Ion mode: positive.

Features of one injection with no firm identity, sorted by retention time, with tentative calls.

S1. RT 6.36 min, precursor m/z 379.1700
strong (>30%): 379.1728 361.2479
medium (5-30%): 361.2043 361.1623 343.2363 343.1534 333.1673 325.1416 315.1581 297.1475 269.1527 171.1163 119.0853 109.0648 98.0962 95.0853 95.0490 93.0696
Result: Small ions: 171.1163 C13H15+, 119.0853 C9H11+, 109.0648 C7H9O+, 98.0962 C6H12N+, 95.0853 C7H11+, 95.0490 C6H7O+, 93.0696 C7H9+.

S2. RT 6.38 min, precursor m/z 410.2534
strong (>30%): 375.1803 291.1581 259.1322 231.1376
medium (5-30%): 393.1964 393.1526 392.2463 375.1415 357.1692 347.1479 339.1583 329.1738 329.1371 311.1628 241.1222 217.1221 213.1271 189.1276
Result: Tentative composition C22H36NO6+. This spectrum alone may not be enough to confirm it.

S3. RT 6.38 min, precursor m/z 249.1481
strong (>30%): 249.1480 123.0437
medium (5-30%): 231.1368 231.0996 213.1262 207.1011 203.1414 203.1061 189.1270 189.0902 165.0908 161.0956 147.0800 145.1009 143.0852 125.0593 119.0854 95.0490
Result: C15H21O3+; most likely C15H20O3 as [M+H]+. No structure assigned.
Fragment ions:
249.1480: C15H21O3+ precursor
231.1368: C15H19O2+
213.1262: C15H17O+
207.1011: C12H15O3+
203.1061: C13H15O2+
189.1270: C13H17O+
189.0902: C12H13O2+
165.0908: C10H13O2+
161.0956: C11H13O+
147.0800: C10H11O+
145.1009: C11H13+
143.0852: C11H11+
125.0593: C7H9O2+
123.0437: C7H7O2+
119.0854: C9H11+
95.0490: C6H7O+

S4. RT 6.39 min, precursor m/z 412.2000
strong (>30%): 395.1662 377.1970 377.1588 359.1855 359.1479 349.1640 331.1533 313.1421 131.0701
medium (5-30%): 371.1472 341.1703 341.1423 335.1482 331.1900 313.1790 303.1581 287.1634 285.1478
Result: Small ions: 131.0701 C6H11O3+.

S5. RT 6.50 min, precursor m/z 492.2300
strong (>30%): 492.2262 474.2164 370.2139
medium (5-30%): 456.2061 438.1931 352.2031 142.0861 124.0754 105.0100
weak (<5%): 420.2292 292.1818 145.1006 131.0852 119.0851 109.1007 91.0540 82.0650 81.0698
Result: Small ions: 142.0861 C7H12NO2+, 124.0754 C7H10NO+.

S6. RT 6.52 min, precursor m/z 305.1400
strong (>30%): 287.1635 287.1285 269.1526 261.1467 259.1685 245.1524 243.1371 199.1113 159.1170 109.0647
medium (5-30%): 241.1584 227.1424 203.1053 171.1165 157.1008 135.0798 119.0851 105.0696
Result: Neutral losses: H2O to 287.1285. Small ions: 171.1165 C13H15+, 159.1170 C12H15+, 157.1008 C12H13+, 135.0798 C9H11O+, 119.0851 C9H11+, 109.0647 C7H9O+, 105.0696 C8H9+.

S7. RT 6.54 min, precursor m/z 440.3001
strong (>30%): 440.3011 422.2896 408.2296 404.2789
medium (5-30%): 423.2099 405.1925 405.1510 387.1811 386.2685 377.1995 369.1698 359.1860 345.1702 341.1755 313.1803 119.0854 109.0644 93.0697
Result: Tentative composition C24H42NO6+.
Fragment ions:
440.3011: C24H42NO6+ precursor
422.2896: C24H40NO5+
404.2789: C24H38NO4+
386.2685: C24H36NO3+
119.0854: C9H11+
109.0644: C7H9O+
93.0697: C7H9+

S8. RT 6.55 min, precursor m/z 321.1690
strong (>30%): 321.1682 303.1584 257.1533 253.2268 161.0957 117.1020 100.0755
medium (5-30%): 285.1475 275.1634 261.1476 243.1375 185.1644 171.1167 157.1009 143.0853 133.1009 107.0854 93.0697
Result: Neutral losses: H2O to 303.1584, 2 H2O to 285.1475, CH2O2 to 275.1634, CH2O2 + H2O to 257.1533. Small ions: 171.1167 C13H15+, 157.1009 C12H13+, 143.0853 C11H11+, 133.1009 C10H13+, 117.1020 C5H13N2O+, 107.0854 C8H11+, 100.0755 C5H10NO+, 93.0697 C7H9+.

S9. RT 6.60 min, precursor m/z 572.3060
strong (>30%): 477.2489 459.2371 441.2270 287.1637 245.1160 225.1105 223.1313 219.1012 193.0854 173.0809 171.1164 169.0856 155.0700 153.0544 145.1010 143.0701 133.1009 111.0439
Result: C28H46NO11+; most likely C28H42O11 as [M+NH4]+. No structure assigned.
Fragment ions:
477.2489: C26H37O8+
459.2371: C26H35O7+
441.2270: C26H33O6+
287.1637: C18H23O3+
245.1160: C15H17O3+
219.1012: C13H15O3+
193.0854: C11H13O3+
173.0809: C8H13O4+
171.1164: C13H15+
169.0856: C9H13O3+
155.0700: C8H11O3+
153.0544: C8H9O3+
145.1010: C11H13+
143.0701: C7H11O3+
133.1009: C10H13+
111.0439: C6H7O2+

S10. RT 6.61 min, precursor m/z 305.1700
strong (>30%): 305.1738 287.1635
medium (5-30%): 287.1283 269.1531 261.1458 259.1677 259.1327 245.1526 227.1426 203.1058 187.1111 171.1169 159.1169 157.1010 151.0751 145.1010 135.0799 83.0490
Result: Reads as calcium adduct ion (CaC13H31NO2S+).

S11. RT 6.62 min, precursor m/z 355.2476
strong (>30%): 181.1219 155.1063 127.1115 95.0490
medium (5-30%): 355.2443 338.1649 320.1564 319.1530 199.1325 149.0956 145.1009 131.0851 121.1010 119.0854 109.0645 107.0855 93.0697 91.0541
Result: Tentative composition C20H35O5+.
Fragment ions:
355.2443: C20H35O5+ precursor
199.1325: C11H19O3+
181.1219: C11H17O2+
155.1063: C9H15O2+
149.0956: C10H13O+
145.1009: C11H13+
131.0851: C10H11+
127.1115: C8H15O+
121.1010: C9H13+
119.0854: C9H11+
109.0645: C7H9O+
107.0855: C8H11+
95.0490: C6H7O+
93.0697: C7H9+
91.0541: C7H7+

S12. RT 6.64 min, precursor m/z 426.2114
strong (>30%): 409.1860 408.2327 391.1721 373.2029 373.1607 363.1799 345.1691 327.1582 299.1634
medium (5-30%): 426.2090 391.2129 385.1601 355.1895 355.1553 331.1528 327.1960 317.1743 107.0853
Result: C21H32NO8+; most likely C21H28O8 as [M+NH4]+. No structure assigned.
Fragment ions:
426.2090: C21H32NO8+ precursor
409.1860: C21H29O8+
363.1799: C20H27O6+
345.1691: C20H25O5+
331.1528: C19H23O5+
327.1582: C20H23O4+
317.1743: C19H25O4+
299.1634: C19H23O3+
107.0853: C8H11+

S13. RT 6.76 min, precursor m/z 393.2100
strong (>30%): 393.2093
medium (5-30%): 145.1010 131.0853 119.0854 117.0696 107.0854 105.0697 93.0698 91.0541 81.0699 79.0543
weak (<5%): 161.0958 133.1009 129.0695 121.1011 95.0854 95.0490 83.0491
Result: Candidate ion formulas, none certain: C18H33O9+ (97% of fragment height). Small ions: 145.1010 C11H13+, 133.1009 C10H13+, 131.0853 C10H11+, 129.0695 C10H9+, 121.1011 C9H13+, 119.0854 C9H11+, 117.0696 C9H9+, 107.0854 C8H11+, 105.0697 C8H9+, 95.0854 C7H11+, 95.0490 C6H7O+, 93.0698 C7H9+, 91.0541 C7H7+, 83.0491 C5H7O+, 81.0699 C6H9+, 79.0543 C6H7+. Commonly read as 91.0541 (benzyl or tropylium), though other structures fit.

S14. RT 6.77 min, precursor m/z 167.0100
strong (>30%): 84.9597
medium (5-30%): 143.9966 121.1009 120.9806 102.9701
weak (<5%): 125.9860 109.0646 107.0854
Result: Reads as calcium adduct ion (CaC3H8N2O2Na+).

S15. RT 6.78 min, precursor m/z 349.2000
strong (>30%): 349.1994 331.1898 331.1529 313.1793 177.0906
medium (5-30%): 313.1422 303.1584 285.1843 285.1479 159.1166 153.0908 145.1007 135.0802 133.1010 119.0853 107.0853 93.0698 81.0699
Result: C20H29O5+; most likely C20H28O5 as [M+H]+. No structure assigned.
Fragment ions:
349.1994: C20H29O5+ precursor
331.1898: C20H27O4+
313.1793: C20H25O3+
303.1584: C18H23O4+
285.1843: C19H25O2+
285.1479: C18H21O3+
177.0906: C11H13O2+
159.1166: C12H15+
153.0908: C9H13O2+
145.1007: C11H13+
135.0802: C9H11O+
133.1010: C10H13+
119.0853: C9H11+
107.0853: C8H11+
93.0698: C7H9+
81.0699: C6H9+

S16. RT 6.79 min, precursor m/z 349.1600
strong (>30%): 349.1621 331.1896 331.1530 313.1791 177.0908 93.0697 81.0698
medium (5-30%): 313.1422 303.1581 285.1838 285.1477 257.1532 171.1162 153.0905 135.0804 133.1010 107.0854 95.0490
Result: Small ions: 171.1162 C13H15+, 135.0804 C9H11O+, 133.1010 C10H13+, 107.0854 C8H11+, 95.0490 C6H7O+, 93.0697 C7H9+, 81.0698 C6H9+.

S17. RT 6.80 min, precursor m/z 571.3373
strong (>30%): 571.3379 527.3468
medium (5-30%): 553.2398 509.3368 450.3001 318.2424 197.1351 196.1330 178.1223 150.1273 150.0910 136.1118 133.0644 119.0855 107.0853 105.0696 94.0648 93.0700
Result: C32H47N2O7+; most likely C32H46N2O7 as [M+H]+. No structure assigned.
Fragment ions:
571.3379: C32H47N2O7+ precursor
527.3468: C31H47N2O5+
509.3368: C31H45N2O4+
450.3001: C29H40NO3+
318.2424: C20H32NO2+
196.1330: C11H18NO2+
178.1223: C11H16NO+
150.1273: C10H16N+
150.0910: C9H12NO+
136.1118: C9H14N+
133.0644: C9H9O+
119.0855: C9H11+
107.0853: C8H11+
105.0696: C8H9+
94.0648: C6H8N+
93.0700: C7H9+

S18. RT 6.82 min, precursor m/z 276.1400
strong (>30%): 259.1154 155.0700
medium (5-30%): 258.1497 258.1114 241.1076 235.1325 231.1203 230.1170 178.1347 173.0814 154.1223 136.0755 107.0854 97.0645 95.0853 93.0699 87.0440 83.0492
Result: Small ions: 136.0755 C8H10NO+, 107.0854 C8H11+, 97.0645 C6H9O+, 95.0853 C7H11+, 93.0699 C7H9+, 83.0492 C5H7O+.

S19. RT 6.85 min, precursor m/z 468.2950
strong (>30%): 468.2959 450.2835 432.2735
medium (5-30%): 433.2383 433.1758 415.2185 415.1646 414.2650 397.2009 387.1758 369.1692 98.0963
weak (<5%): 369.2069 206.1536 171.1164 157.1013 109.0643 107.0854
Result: C25H42NO7+; most likely C25H41NO7 as [M+H]+. No structure assigned.
Fragment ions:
468.2959: C25H42NO7+ precursor
450.2835: C25H40NO6+
432.2735: C25H38NO5+
206.1536: C13H20NO+
171.1164: C13H15+
157.1013: C12H13+
109.0643: C7H9O+
107.0854: C8H11+
98.0963: C6H12N+

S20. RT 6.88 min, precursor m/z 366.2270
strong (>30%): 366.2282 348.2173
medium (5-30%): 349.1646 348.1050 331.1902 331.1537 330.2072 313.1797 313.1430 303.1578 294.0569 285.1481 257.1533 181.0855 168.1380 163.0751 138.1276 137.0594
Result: Tentative composition C20H32NO5+.
Fragment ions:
366.2282: C20H32NO5+ precursor
348.2173: C20H30NO4+
331.1902: C20H27O4+
313.1797: C20H25O3+
303.1578: C18H23O4+
285.1481: C18H21O3+
257.1533: C17H21O2+
181.0855: C10H13O3+
168.1380: C10H18NO+
163.0751: C10H11O2+
138.1276: C9H16N+
137.0594: C8H9O2+

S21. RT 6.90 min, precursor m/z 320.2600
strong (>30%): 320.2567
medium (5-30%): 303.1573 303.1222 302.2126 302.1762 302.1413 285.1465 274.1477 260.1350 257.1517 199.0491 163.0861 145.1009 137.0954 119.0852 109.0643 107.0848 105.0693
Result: Tentative composition C20H34NO2+.

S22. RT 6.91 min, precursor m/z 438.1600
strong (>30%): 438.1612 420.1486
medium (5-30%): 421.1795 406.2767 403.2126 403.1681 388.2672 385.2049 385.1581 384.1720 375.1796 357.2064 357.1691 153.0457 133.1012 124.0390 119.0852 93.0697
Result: Neutral losses: H2O to 420.1486. Small ions: 133.1012 C10H13+, 124.0390 C6H6NO2+, 119.0852 C9H11+, 93.0697 C7H9+.

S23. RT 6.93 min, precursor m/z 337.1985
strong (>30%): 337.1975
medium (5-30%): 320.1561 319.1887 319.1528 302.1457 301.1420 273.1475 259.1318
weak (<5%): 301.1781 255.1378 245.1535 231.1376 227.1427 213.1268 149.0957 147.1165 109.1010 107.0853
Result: Neutral losses: H2O to 319.1887, 2 H2O to 301.1781. Small ions: 149.0957 C10H13O+, 147.1165 C11H15+, 109.1010 C8H13+, 107.0853 C8H11+.

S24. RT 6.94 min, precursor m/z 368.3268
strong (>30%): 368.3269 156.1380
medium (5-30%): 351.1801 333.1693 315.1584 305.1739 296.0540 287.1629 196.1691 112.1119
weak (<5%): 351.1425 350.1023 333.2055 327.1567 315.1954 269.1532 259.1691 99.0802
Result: Candidate ion formulas, none certain: C21H42N3O2+ (35% of fragment height). Top candidate: [M+H]+ of C21H41N3O2. If C21H42N3O2+: main product ions: 196.1691 C12H22NO+, 156.1380 C9H18NO+, 112.1119 C7H14N+, 99.0802 C6H11O+.

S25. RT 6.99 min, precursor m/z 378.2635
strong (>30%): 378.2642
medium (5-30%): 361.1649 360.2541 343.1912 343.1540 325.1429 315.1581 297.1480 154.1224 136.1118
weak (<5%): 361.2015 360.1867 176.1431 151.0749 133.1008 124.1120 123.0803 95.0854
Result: C22H36NO4+; most likely C22H35NO4 as [M+H]+. No structure assigned.
Fragment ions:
378.2642: C22H36NO4+ precursor
360.2541: C22H34NO3+
176.1431: C12H18N+
154.1224: C9H16NO+
151.0749: C9H11O2+
136.1118: C9H14N+
133.1008: C10H13+
124.1120: C8H14N+
123.0803: C8H11O+
95.0854: C7H11+
